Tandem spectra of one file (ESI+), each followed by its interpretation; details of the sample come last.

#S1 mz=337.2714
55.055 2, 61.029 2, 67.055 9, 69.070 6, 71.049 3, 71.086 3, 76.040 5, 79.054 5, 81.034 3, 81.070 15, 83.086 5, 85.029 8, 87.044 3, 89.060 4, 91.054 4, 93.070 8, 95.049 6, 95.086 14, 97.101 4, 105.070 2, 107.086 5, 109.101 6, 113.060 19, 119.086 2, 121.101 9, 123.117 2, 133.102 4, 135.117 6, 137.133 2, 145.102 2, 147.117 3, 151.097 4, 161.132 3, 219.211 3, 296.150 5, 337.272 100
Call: Tentative composition C19H38NaO3+. This scan alone may not settle the call. Confidence 0.69. Elutes at 5.9 min.
Assigned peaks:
- m/z 55.055 C4H7+
- m/z 61.029 C2H5O2+
- m/z 67.055 C5H7+
- m/z 69.070 C5H9+
- m/z 71.049 C4H7O+
- m/z 71.086 C5H11+
- m/z 79.054 C6H7+
- m/z 81.034 C5H5O+
- m/z 81.070 C6H9+
- m/z 83.086 C6H11+
- m/z 85.029 C4H5O2+
- m/z 87.044 C4H7O2+
- m/z 91.054 C7H7+
- m/z 93.070 C7H9+
- m/z 95.049 C6H7O+
- m/z 95.086 C7H11+
- m/z 97.101 C7H13+
- m/z 105.070 C8H9+
- m/z 107.086 C8H11+
- m/z 109.101 C8H13+
- m/z 113.060 C6H9O2+
- m/z 119.086 C9H11+
- m/z 121.101 C9H13+
- m/z 123.117 C9H15+
- m/z 133.102 C10H13+
- m/z 135.117 C10H15+
- m/z 137.133 C10H17+
- m/z 147.117 C11H15+
- m/z 161.132 C12H17+
- m/z 219.211 C16H27+
- m/z 337.272 C19H38NaO3+ (precursor)

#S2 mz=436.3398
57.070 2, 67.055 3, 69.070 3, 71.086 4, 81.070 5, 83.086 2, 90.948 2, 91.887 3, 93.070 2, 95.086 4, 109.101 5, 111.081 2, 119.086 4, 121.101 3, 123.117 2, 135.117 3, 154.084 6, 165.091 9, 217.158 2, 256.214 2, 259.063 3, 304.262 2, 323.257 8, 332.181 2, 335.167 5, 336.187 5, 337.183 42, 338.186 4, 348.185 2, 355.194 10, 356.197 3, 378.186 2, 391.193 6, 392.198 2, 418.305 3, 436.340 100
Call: Tentative composition C24H47NNaO4+. Elutes at 6.0 min.

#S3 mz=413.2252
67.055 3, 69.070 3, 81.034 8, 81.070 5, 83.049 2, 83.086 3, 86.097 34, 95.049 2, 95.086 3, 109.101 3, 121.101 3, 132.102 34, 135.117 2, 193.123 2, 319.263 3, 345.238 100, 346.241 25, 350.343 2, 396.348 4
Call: Fragments with one fitting formula: 132.102 C6H14NO2+, 86.097 C5H12N+, 81.070 C6H9+, 81.034 C5H5O+. Possible markers: 86.097 (leucine or isoleucine immonium). Tentative formulas, best first: C24H33N2O2S+ 0.13. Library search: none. Elutes at 6.0 min.

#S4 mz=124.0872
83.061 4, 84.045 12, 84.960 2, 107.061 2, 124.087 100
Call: Tentative composition C6H10N3+. Elutes at 6.0 min.

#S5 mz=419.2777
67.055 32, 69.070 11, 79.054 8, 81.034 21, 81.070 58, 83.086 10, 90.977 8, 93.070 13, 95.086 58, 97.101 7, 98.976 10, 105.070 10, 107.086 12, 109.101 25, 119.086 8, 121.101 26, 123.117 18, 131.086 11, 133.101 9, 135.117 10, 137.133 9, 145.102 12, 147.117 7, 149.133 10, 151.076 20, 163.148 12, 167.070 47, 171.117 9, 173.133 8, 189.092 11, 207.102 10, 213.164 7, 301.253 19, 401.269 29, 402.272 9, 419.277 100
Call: Tentative composition C23H40NaO5+. This scan alone may not settle the call. Confidence 0.75. Elutes at 6.0 min.
Assigned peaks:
- m/z 67.055 C5H7+
- m/z 69.070 C5H9+
- m/z 79.054 C6H7+
- m/z 81.034 C5H5O+
- m/z 81.070 C6H9+
- m/z 83.086 C6H11+
- m/z 93.070 C7H9+
- m/z 95.086 C7H11+
- m/z 97.101 C7H13+
- m/z 105.070 C8H9+
- m/z 107.086 C8H11+
- m/z 109.101 C8H13+
- m/z 119.086 C9H11+
- m/z 121.101 C9H13+
- m/z 123.117 C9H15+
- m/z 131.086 C10H11+
- m/z 133.101 C10H13+
- m/z 135.117 C10H15+
- m/z 137.133 C10H17+
- m/z 145.102 C11H13+
- m/z 147.117 C11H15+
- m/z 149.133 C11H17+
- m/z 151.076 C9H11O2+
- m/z 163.148 C12H19+
- m/z 167.070 C9H11O3+
- m/z 171.117 C13H15+
- m/z 173.133 C13H17+
- m/z 189.092 C12H13O2+
- m/z 207.102 C12H15O3+
- m/z 213.164 C16H21+
- m/z 301.253 C21H33O+
- m/z 419.277 C23H40NaO5+ (precursor)

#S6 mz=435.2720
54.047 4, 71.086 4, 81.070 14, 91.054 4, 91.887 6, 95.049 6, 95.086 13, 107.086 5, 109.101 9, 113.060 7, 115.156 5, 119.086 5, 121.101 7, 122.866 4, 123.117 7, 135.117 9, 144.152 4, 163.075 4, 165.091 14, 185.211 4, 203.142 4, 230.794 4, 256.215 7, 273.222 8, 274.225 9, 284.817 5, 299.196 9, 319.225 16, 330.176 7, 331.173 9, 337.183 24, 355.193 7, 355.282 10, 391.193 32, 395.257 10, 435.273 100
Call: Fragments with one fitting formula: 135.117 C10H15+, 123.117 C9H15+, 121.101 C9H13+, 119.086 C9H11+, 113.060 C6H9O2+, 109.101 C8H13+, 107.086 C8H11+, 95.086 C7H11+, 95.049 C6H7O+, 91.054 C7H7+, 81.070 C6H9+, 71.086 C5H11+. No confident formula. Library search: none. Elutes at 6.0 min.

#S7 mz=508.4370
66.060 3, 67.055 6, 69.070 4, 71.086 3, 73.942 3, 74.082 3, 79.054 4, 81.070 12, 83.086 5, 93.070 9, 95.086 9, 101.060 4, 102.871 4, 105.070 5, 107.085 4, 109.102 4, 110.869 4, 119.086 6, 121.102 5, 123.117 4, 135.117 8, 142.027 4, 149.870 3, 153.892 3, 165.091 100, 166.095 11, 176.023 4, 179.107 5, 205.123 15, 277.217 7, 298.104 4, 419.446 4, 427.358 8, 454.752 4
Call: Tentative composition C31H58NO4+. Confidence 0.74. Elutes at 6.0 min.
Assigned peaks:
- m/z 67.055 C5H7+
- m/z 69.070 C5H9+
- m/z 79.054 C6H7+
- m/z 81.070 C6H9+
- m/z 83.086 C6H11+
- m/z 93.070 C7H9+
- m/z 95.086 C7H11+
- m/z 105.070 C8H9+
- m/z 107.085 C8H11+
- m/z 109.102 C8H13+
- m/z 119.086 C9H11+
- m/z 121.102 C9H13+
- m/z 135.117 C10H15+
- m/z 165.091 C10H13O2+
- m/z 179.107 C11H15O2+
- m/z 205.123 C13H17O2+
- m/z 277.217 C18H29O2+
- m/z 427.358 C29H47O2+ (loss of C2H11NO2)

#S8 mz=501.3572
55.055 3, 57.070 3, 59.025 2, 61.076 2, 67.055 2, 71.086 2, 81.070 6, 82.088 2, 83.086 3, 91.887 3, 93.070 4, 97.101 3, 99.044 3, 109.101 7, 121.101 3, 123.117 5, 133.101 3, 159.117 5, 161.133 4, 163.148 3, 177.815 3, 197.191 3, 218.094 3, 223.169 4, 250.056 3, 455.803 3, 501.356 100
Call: Tentative composition C31H49O5+. Confidence 0.57. Elutes at 6.0 min.
Candidates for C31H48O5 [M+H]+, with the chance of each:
- CC(=O)OC1CCC2(C)C(CCC3(C)C2C(O)C=C2C4C(C)CCCC4(C)CCC23C)C1(C)C(=O)O: 0.14
- none of these: 0.86
Assigned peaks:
- m/z 55.055 C4H7+
- m/z 57.070 C4H9+
- m/z 67.055 C5H7+
- m/z 71.086 C5H11+
- m/z 81.070 C6H9+
- m/z 83.086 C6H11+
- m/z 93.070 C7H9+
- m/z 97.101 C7H13+
- m/z 99.044 C5H7O2+
- m/z 109.101 C8H13+
- m/z 121.101 C9H13+
- m/z 123.117 C9H15+
- m/z 133.101 C10H13+
- m/z 159.117 C12H15+
- m/z 161.133 C12H17+
- m/z 163.148 C12H19+
- m/z 197.191 C13H25O+
- m/z 218.094 C13H14O3+•
- m/z 223.169 C14H23O2+
- m/z 501.356 C31H49O5+ (precursor)

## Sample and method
Organism or sample type: Homo sapiens
Acquired on: Q Exactive
Material: feces
Extract: methanol-water (1:1)
Treatment: omnivore diet
Method: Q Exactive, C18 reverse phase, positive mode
Material form: lyophilized
Project: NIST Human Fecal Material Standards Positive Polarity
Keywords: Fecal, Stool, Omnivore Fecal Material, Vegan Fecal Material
